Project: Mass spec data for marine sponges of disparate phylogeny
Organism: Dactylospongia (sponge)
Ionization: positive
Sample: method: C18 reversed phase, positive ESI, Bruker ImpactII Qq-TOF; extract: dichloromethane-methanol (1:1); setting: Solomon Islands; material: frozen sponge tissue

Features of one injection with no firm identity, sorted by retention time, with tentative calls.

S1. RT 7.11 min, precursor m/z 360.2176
360.2169=1000(C21H30NO4+ (precursor)) 170.0446=692(C7H8NO4+) 95.0856=448(C7H11+) 191.1792=192 109.1011=173(C8H13+) 135.1168=151 121.1011=112 107.0858=90(C8H11+) 93.0697=56(C7H9+) 96.0894=47
Call: Best ion formula, uncertain: C21H30NO4+. A better scan would help confirm this.

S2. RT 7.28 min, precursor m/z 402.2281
385.2007=1000(C23H29O5+ (loss of NH3)) 386.2040=261 233.0445=231(C12H9O5+) 229.0496=156(C13H9O4+) 173.0596=135(C11H9O2+) 402.2274=103(C23H32NO5+ (precursor)) 205.0488=87(C11H9O4+) 95.0852=79(C7H11+) 109.1009=66(C8H13+) 257.1169=55(C16H17O3+)
Call: Best ion formula, uncertain: C23H32NO5+.

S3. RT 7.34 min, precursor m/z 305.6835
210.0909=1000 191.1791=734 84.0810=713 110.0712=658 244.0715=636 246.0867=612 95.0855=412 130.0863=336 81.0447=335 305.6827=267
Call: Low-mass fragments fit 95.0855 C7H11+, 84.0810 C5H10N+, 81.0447 C4H5N2+. No formula scored well. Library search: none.

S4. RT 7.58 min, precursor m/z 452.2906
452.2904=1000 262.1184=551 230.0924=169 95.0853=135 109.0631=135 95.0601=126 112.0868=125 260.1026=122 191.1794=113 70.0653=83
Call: Low-mass fragments fit 95.0853 C7H11+, 95.0601 C5H7N2+, 70.0653 C4H8N+. Formula candidates: C27H38N3O3+ (81% of fragment height). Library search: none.

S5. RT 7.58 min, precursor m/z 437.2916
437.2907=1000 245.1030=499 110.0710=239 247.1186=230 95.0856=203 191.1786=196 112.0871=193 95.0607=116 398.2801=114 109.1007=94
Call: Low-mass fragments fit 109.1007 C8H13+, 95.0856 C7H11+, 95.0607 C5H7N2+. Formula candidates: C26H37N4O2+ (92% of fragment height). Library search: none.

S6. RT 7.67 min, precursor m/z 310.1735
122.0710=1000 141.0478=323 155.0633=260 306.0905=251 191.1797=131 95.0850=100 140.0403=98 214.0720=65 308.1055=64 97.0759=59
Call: Low-mass fragments fit 97.0759 C5H9N2+, 95.0850 C7H11+. No formula scored well. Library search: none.

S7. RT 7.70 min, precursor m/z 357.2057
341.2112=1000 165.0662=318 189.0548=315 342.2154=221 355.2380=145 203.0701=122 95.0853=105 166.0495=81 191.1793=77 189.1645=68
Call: Low-mass fragments fit 95.0853 C7H11+. No formula scored well. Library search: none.

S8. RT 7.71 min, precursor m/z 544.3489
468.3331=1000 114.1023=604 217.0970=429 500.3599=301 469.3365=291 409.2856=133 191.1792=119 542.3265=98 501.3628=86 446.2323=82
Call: Mass differences fit CO2 to 500.3599. No formula scored well. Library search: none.
